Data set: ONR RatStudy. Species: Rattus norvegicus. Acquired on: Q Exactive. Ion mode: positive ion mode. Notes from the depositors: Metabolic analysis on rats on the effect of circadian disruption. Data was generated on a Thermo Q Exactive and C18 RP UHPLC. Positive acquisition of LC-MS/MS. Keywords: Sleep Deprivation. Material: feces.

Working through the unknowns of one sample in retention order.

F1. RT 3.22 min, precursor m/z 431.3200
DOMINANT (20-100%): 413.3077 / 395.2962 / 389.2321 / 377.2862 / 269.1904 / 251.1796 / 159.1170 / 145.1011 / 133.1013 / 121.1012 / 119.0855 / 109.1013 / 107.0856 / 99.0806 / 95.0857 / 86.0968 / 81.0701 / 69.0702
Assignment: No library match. Formula: undetermined. By mass alone: 159.1170 C12H15+, 145.1011 C11H13+, 133.1013 C10H13+, 121.1012 C9H13+, 119.0855 C9H11+, 109.1013 C8H13+, 107.0856 C8H11+, 95.0857 C7H11+, 86.0968 C5H12N+, 81.0701 C6H9+, 69.0702 C5H9+. Possible markers: 86.0968 (leucine or isoleucine immonium).

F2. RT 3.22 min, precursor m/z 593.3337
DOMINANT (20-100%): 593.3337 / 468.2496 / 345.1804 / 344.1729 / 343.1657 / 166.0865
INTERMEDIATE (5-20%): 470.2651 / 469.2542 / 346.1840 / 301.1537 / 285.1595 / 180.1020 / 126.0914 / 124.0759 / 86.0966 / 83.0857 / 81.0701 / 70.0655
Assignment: Ion C33H45N4O6+, likely [M+H]+ of C33H44N4O6; structure open. Likely class: Tetrapyrroles and derivatives.
Fragment ions: 70.0655 C4H8N+; 81.0701 C6H9+; 83.0857 C6H11+; 86.0966 C5H12N+; 124.0759 C7H10NO+; 126.0914 C7H12NO+; 166.0865 C9H12NO2+; 180.1020 C10H14NO2+; 285.1595 C17H21N2O2+; 301.1537 C17H21N2O3+; 343.1657 C19H23N2O4+; 344.1729 C19H24N2O4+•; 345.1804 C19H25N2O4+; 468.2496 C26H34N3O5+; 470.2651 C26H36N3O5+; 593.3337 C33H45N4O6+ (precursor)
Candidates for C33H44N4O6 [M+H]+, with the chance of each: 12% CCC1=C(C)C(=O)NC1CC1=NC(=Cc2[nH]c(CC3NC(=O)C(CC)C3C)c(C)c2CCC(=O)O)C(CCC(=O)O)=C1C (in silico); 4% CCC=C(C)C(Cc1[nH]c(C=C2N=C(CC3NC(=O)C(C)=C3CC)C(C)=C2CCC(=O)O)c(CCC(=O)O)c1C)NC=O; 84% none of these

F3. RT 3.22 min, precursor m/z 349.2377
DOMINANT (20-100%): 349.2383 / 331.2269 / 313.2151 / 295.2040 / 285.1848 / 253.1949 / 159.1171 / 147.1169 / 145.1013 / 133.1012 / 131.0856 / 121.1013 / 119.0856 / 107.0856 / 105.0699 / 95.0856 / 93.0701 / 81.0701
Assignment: Tentatively Alfadolone, CC12CC(=O)C3C(CCC4CC(O)CCC43C)C1CCC2C(=O)CO or a related isomer (C21H32O4, [M+H]+).
Fragment ions: 81.0701 C6H9+; 93.0701 C7H9+; 95.0856 C7H11+; 105.0699 C8H9+; 107.0856 C8H11+; 119.0856 C9H11+; 121.1013 C9H13+; 131.0856 C10H11+; 133.1012 C10H13+; 145.1013 C11H13+; 147.1169 C11H15+; 159.1171 C12H15+; 253.1949 C19H25+ (C2H8O4 lost); 285.1848 C19H25O2+ (C2H8O2 lost); 295.2040 C21H27O+ (3 H2O lost); 313.2151 C21H29O2+ (2 H2O lost); 331.2269 C21H31O3+ (H2O lost); 349.2383 C21H33O4+ (precursor)
Candidates for C21H32O4 [M+H]+, with the chance of each: 46% Alfadolone, CC12CC(=O)C3C(CCC4CC(O)CCC43C)C1CCC2C(=O)CO; 20% CC(=O)C1(O)CCC2C3CCC4CC(O)CCC4(C)C3C(=O)CC21C; 7% CC(=O)C1CCC2C3CCC4CC(O)C(O)CC4(C)C3C(=O)CC12C; 27% none of these

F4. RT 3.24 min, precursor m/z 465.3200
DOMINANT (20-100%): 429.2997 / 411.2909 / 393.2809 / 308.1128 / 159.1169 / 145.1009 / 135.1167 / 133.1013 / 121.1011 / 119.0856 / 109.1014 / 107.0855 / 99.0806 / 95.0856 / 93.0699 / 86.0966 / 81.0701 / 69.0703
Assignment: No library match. Formula: undetermined. Neutral losses: 2 H2O to 429.2997. By mass alone: 159.1169 C12H15+, 145.1009 C11H13+, 135.1167 C10H15+, 133.1013 C10H13+, 121.1011 C9H13+, 119.0856 C9H11+, 109.1014 C8H13+, 107.0855 C8H11+, 95.0856 C7H11+, 93.0699 C7H9+, 86.0966 C5H12N+, 81.0701 C6H9+, 69.0703 C5H9+. Possible markers: 86.0966 (leucine or isoleucine immonium).

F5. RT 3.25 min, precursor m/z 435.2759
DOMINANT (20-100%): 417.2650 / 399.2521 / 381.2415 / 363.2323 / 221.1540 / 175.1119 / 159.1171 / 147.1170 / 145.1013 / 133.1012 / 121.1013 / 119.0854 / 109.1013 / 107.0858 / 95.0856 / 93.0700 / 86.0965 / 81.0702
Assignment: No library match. Formula: undetermined. Neutral losses: H2O to 417.2650. By mass alone: 159.1171 C12H15+, 147.1170 C11H15+, 145.1013 C11H13+, 133.1012 C10H13+, 121.1013 C9H13+, 119.0854 C9H11+, 109.1013 C8H13+, 107.0858 C8H11+, 95.0856 C7H11+, 93.0700 C7H9+, 86.0965 C5H12N+, 81.0702 C6H9+. Possible markers: 86.0965 (leucine or isoleucine immonium).

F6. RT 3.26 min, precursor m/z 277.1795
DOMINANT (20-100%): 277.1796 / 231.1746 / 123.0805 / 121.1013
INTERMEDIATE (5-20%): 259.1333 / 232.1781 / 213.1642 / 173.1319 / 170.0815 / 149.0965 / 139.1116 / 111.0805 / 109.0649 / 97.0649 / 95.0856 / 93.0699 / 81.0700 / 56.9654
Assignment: Tentatively 13-Keto-8(14)-Podocarpen-18-oic acid, CC1(C(=O)O)CCCC2(C)C3CCC(=O)C=C3CCC12 (C17H24O3, [M+H]+).
Fragment ions: 81.0700 C6H9+; 93.0699 C7H9+; 95.0856 C7H11+; 97.0649 C6H9O+; 109.0649 C7H9O+; 111.0805 C7H11O+; 121.1013 C9H13+; 123.0805 C8H11O+; 139.1116 C9H15O+; 149.0965 C10H13O+; 173.1319 C13H17+; 213.1642 C16H21+ (CH2O2 + H2O lost); 231.1746 C16H23O+ (CH2O2 lost); 277.1796 C17H25O3+ (precursor)
Candidates for C17H24O3 [M+H]+, with the chance of each: 60% 13-Keto-8(14)-Podocarpen-18-oic acid, CC1(C(=O)O)CCCC2(C)C3CCC(=O)C=C3CCC12; 4% CC1(C(=O)O)CCC2C(CCC3=CC(=O)CCC32C)C1; 3% CC(C)=C1CC(C)(C(=O)O)C23CCCC12CC(=O)CC3; 33% none of these

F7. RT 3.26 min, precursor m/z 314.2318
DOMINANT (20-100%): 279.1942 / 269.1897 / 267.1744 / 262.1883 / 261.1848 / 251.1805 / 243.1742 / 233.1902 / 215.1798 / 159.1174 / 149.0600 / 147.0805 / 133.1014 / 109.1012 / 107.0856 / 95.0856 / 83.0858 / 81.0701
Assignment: Ion C17H32NO4+, likely [M+NH4]+ of C17H28O4; structure open.
Fragment ions: 81.0701 C6H9+; 83.0858 C6H11+; 95.0856 C7H11+; 107.0856 C8H11+; 109.1012 C8H13+; 133.1014 C10H13+; 147.0805 C10H11O+; 149.0600 C9H9O2+; 159.1174 C12H15+; 215.1798 C16H23+ (CH9NO4 lost); 233.1902 C16H25O+ (CH7NO3 lost); 243.1742 C17H23O+ (H9NO3 lost); 261.1848 C17H25O2+ (2 H2O + NH3 lost); 279.1942 C17H27O3+ (H2O + NH3 lost)

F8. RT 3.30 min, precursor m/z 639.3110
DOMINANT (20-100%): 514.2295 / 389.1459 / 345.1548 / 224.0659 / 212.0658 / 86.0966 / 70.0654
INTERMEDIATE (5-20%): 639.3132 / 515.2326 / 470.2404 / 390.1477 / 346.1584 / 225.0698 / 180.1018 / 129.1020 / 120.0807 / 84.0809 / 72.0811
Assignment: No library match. Formula: undetermined. By mass alone: 120.0807 C8H10N+, 86.0966 C5H12N+, 84.0809 C5H10N+, 72.0811 C4H10N+, 70.0654 C4H8N+. Possible markers: 86.0966 (leucine or isoleucine immonium), 70.0654 (proline immonium).

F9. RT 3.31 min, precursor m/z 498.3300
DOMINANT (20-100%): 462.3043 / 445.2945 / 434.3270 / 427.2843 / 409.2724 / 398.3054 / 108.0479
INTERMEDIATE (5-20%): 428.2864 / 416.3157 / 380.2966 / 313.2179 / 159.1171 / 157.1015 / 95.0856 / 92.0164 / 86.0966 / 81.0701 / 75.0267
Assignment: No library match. Formula: undetermined. By mass alone: 159.1171 C12H15+, 157.1015 C12H13+, 95.0856 C7H11+, 86.0966 C5H12N+, 81.0701 C6H9+.

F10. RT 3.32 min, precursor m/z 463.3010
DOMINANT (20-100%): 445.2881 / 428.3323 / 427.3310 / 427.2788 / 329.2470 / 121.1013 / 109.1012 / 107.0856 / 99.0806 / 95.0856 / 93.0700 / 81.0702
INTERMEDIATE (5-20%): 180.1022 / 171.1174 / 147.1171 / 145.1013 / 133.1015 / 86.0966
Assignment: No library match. Candidate ion formulas, none certain: C26H43N2O3S+ 0.17. Neutral losses: 2 H2O to 427.2788. By mass alone: 171.1174 C13H15+, 147.1171 C11H15+, 145.1013 C11H13+, 133.1015 C10H13+, 121.1013 C9H13+, 109.1012 C8H13+, 107.0856 C8H11+, 95.0856 C7H11+, 93.0700 C7H9+, 86.0966 C5H12N+, 81.0702 C6H9+. Possible markers: 86.0966 (leucine or isoleucine immonium).

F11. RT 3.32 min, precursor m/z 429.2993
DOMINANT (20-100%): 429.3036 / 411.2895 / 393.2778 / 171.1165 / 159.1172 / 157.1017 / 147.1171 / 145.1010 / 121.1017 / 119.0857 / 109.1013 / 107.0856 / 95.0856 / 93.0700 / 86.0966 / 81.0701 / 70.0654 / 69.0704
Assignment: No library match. Formula: undetermined. Neutral losses: H2O to 411.2895, 2 H2O to 393.2778. By mass alone: 171.1165 C13H15+, 159.1172 C12H15+, 157.1017 C12H13+, 147.1171 C11H15+, 145.1010 C11H13+, 121.1017 C9H13+, 119.0857 C9H11+, 109.1013 C8H13+, 107.0856 C8H11+, 95.0856 C7H11+, 93.0700 C7H9+, 86.0966 C5H12N+, 81.0701 C6H9+, 70.0654 C4H8N+, 69.0704 C5H9+. Possible markers: 86.0966 (leucine or isoleucine immonium), 70.0654 (proline immonium).

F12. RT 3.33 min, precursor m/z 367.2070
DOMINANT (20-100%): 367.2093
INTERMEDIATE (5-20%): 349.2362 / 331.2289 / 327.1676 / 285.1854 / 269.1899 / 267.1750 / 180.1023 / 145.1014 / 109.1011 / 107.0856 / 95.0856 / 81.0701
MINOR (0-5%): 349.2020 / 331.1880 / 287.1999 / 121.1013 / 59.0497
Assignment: Tentative composition C18H32NaO6+. This scan alone may not settle the call.
Fragment ions: 59.0497 C3H7O+; 81.0701 C6H9+; 95.0856 C7H11+; 107.0856 C8H11+; 109.1011 C8H13+; 121.1013 C9H13+; 145.1014 C11H13+; 287.1999 C17H28NaO2+ (CH4O4 lost); 367.2093 C18H32NaO6+ (precursor)

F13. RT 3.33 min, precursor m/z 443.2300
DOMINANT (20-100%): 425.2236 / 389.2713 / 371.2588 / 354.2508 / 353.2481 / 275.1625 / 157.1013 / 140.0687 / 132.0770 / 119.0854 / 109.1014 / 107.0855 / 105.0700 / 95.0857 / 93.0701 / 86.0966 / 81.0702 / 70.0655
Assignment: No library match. Formula: undetermined. By mass alone: 157.1013 C12H13+, 119.0854 C9H11+, 109.1014 C8H13+, 107.0855 C8H11+, 105.0700 C8H9+, 95.0857 C7H11+, 93.0701 C7H9+, 86.0966 C5H12N+, 81.0702 C6H9+, 70.0655 C4H8N+. Possible markers: 86.0966 (leucine or isoleucine immonium), 70.0655 (proline immonium).

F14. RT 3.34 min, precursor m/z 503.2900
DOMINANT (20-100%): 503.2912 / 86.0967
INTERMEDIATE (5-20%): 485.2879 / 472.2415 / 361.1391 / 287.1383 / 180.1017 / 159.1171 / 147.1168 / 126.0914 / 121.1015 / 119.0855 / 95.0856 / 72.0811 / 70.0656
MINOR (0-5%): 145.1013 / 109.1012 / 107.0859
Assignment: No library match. Formula: undetermined. By mass alone: 159.1171 C12H15+, 147.1168 C11H15+, 145.1013 C11H13+, 121.1015 C9H13+, 119.0855 C9H11+, 109.1012 C8H13+, 107.0859 C8H11+, 95.0856 C7H11+, 86.0967 C5H12N+, 72.0811 C4H10N+, 70.0656 C4H8N+. Possible markers: 86.0967 (leucine or isoleucine immonium), 70.0656 (proline immonium).

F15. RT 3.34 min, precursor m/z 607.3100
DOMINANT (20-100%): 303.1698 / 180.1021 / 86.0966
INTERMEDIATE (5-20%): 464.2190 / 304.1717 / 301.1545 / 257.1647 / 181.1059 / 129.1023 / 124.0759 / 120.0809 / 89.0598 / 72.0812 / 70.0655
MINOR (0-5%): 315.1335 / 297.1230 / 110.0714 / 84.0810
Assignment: Ion C33H43N4O7+, likely [M+H]+ of C33H42N4O7; structure open. Likely class: Tetrapyrroles and derivatives.
Fragment ions: 70.0655 C4H8N+; 72.0812 C4H10N+; 84.0810 C5H10N+; 86.0966 C5H12N+; 110.0714 C5H8N3+; 120.0809 C8H10N+; 124.0759 C7H10NO+; 129.1023 C6H13N2O+; 180.1021 C10H14NO2+; 257.1647 C16H21N2O+; 297.1230 C17H17N2O3+; 301.1545 C17H21N2O3+; 303.1698 C17H23N2O3+; 315.1335 C17H19N2O4+; 464.2190 C26H30N3O5+

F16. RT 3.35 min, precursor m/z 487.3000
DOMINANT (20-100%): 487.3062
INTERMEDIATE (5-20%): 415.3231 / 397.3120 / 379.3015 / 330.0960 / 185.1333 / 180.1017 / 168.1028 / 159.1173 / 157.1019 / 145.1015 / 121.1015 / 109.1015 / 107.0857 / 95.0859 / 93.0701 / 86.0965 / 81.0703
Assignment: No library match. Candidate ion formulas, none certain: C28H43N2O3S+ 0.10. By mass alone: 159.1173 C12H15+, 157.1019 C12H13+, 145.1015 C11H13+, 121.1015 C9H13+, 109.1015 C8H13+, 107.0857 C8H11+, 95.0859 C7H11+, 93.0701 C7H9+, 86.0965 C5H12N+, 81.0703 C6H9+. Possible markers: 86.0965 (leucine or isoleucine immonium).

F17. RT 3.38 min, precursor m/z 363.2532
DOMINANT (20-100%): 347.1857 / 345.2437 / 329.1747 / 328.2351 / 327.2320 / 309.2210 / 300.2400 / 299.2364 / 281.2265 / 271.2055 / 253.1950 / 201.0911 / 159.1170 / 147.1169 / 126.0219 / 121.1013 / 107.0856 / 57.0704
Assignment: Ion C22H35O4+, likely [M+H]+ of C22H34O4; structure open. Likely class: Steroids and steroid derivatives.
Fragment ions: 57.0704 C4H9+; 107.0856 C8H11+; 121.1013 C9H13+; 147.1169 C11H15+; 159.1170 C12H15+; 253.1950 C19H25+; 271.2055 C19H27O+ (C3H8O3 lost); 281.2265 C21H29+ (CH6O4 lost); 299.2364 C21H31O+ (CH2O2 + H2O lost); 309.2210 C22H29O+ (3 H2O lost); 327.2320 C22H31O2+ (2 H2O lost); 345.2437 C22H33O3+ (H2O lost)
Candidates for C22H34O4 [M+H]+, with the chance of each: 20% CC(C(=O)O)C1CCC2C3CCC4CC(O)CCC4(C)C3C(=O)CC12C; 7% CC1CCC2C3CCC(C(C)C(=O)O)C3(C)CC(=O)C23CCCC(C1)O3; 6% CC1C(=O)OC2CC3C4CCC5CC(O)C(O)CC5(C)C4CCC3(C)C21; 67% none of these

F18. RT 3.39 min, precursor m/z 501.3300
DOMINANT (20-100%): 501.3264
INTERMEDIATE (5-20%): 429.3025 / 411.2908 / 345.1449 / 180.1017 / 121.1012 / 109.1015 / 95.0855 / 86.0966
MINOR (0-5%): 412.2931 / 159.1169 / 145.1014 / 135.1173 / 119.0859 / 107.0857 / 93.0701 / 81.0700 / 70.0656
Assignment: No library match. Formula: undetermined. By mass alone: 159.1169 C12H15+, 145.1014 C11H13+, 135.1173 C10H15+, 121.1012 C9H13+, 119.0859 C9H11+, 109.1015 C8H13+, 107.0857 C8H11+, 95.0855 C7H11+, 93.0701 C7H9+, 86.0966 C5H12N+, 81.0700 C6H9+, 70.0656 C4H8N+. Possible markers: 86.0966 (leucine or isoleucine immonium), 70.0656 (proline immonium).

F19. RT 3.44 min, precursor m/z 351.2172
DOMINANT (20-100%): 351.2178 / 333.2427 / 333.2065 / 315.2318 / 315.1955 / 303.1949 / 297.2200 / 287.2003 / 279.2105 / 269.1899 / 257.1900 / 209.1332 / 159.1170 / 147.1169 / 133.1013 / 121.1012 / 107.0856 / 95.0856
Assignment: Ion C20H31O5+, likely [M+H]+ of C20H30O5; structure open.
Fragment ions: 95.0856 C7H11+; 107.0856 C8H11+; 121.1012 C9H13+; 133.1013 C10H13+; 147.1169 C11H15+; 159.1170 C12H15+; 257.1900 C18H25O+ (C2H6O4 lost); 269.1899 C19H25O+ (CH6O4 lost); 287.2003 C19H27O2+ (CH2O2 + H2O lost); 303.1949 C19H27O3+ (CH4O2 lost); 315.1955 C20H27O3+ (2 H2O lost); 333.2065 C20H29O4+ (H2O lost); 351.2178 C20H31O5+ (precursor)

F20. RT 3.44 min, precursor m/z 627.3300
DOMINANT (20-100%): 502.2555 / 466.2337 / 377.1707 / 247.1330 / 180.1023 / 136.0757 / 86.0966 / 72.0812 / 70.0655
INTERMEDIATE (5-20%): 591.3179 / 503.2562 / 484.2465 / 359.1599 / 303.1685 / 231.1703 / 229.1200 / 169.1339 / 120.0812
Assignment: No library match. Formula: undetermined. By mass alone: 120.0812 C8H10N+, 86.0966 C5H12N+, 72.0812 C4H10N+, 70.0655 C4H8N+. Possible markers: 86.0966 (leucine or isoleucine immonium), 70.0655 (proline immonium).

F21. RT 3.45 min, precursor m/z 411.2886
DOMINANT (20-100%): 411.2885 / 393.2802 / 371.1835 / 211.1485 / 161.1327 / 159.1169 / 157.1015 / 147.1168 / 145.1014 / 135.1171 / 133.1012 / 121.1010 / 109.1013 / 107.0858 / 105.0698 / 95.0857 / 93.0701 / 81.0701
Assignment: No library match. Formula: undetermined. By mass alone: 161.1327 C12H17+, 159.1169 C12H15+, 157.1015 C12H13+, 147.1168 C11H15+, 145.1014 C11H13+, 135.1171 C10H15+, 133.1012 C10H13+, 121.1010 C9H13+, 109.1013 C8H13+, 107.0858 C8H11+, 105.0698 C8H9+, 95.0857 C7H11+, 93.0701 C7H9+, 81.0701 C6H9+.

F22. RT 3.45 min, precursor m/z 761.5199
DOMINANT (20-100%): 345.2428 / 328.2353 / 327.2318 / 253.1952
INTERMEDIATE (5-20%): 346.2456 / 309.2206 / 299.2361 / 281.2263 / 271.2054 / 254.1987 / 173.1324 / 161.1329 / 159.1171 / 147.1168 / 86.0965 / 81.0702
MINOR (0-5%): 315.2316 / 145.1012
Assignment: Tentative composition C44H73O10+.
Fragment ions: 81.0702 C6H9+; 145.1012 C11H13+; 147.1168 C11H15+; 159.1171 C12H15+; 161.1329 C12H17+; 173.1324 C13H17+; 253.1952 C19H25+; 271.2054 C19H27O+; 281.2263 C21H29+; 299.2361 C21H31O+; 309.2206 C22H29O+; 315.2316 C21H31O2+; 327.2318 C22H31O2+; 345.2428 C22H33O3+
Candidates for C22H36O5 [2M+H]+, with the chance of each: 30% Bisnorcholic acid, CC(C(=O)O)C1CCC2C3C(O)CC4CC(O)CCC4(C)C3CC(O)C12C; 13% Dinoravicholic acid, CC(C(=O)O)C1C(O)CC2C3C(O)CC4CC(O)CCC4(C)C3CCC21C; 4% Dinorhyocholic acid, CC(C(=O)O)C1CCC2C3C(O)C(O)C4CC(O)CCC4(C)C3CCC12C; 53% none of these

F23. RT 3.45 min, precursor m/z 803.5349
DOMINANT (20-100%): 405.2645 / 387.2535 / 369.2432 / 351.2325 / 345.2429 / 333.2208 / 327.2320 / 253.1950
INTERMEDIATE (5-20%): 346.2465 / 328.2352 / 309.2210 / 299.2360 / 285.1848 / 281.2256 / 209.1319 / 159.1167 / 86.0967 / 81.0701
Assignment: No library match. Formula: undetermined. By mass alone: 159.1167 C12H15+, 86.0967 C5H12N+, 81.0701 C6H9+. Possible markers: 86.0967 (leucine or isoleucine immonium).

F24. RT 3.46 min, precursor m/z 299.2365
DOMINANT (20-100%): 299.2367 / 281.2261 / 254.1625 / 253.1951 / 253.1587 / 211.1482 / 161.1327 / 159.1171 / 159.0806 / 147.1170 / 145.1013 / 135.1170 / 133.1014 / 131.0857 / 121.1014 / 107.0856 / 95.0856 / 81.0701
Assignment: The ion is C21H31O+.
Fragment ions: 81.0701 C6H9+; 95.0856 C7H11+; 107.0856 C8H11+; 121.1014 C9H13+; 131.0857 C10H11+; 133.1014 C10H13+; 135.1170 C10H15+; 145.1013 C11H13+; 147.1170 C11H15+; 159.0806 C11H11O+; 159.1171 C12H15+; 161.1327 C12H17+; 211.1482 C16H19+ (C5H12O lost); 253.1951 C19H25+ (C2H6O lost); 281.2261 C21H29+ (H2O lost); 299.2367 C21H31O+ (precursor)
Candidates for C21H32O2 [M+H-H2O]+, with the chance of each: 29% 5beta-pregnan-3,20-dione, CC(=O)C1CCC2C3CCC4CC(=O)CCC4(C)C3CCC12C; 4% C=C1CCC2C3CCC4CC(C)(O)CCC4(C=O)C3CCC12C; 67% none of these

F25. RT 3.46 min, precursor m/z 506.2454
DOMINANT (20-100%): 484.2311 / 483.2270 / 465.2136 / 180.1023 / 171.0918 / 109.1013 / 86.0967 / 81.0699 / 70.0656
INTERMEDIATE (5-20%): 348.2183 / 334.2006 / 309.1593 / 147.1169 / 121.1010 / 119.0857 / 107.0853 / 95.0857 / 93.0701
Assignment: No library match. Formula: undetermined. By mass alone: 171.0918 C11H11N2+, 147.1169 C11H15+, 121.1010 C9H13+, 119.0857 C9H11+, 109.1013 C8H13+, 107.0853 C8H11+, 95.0857 C7H11+, 93.0701 C7H9+, 86.0967 C5H12N+, 81.0699 C6H9+, 70.0656 C4H8N+. Possible markers: 86.0967 (leucine or isoleucine immonium), 70.0656 (proline immonium).
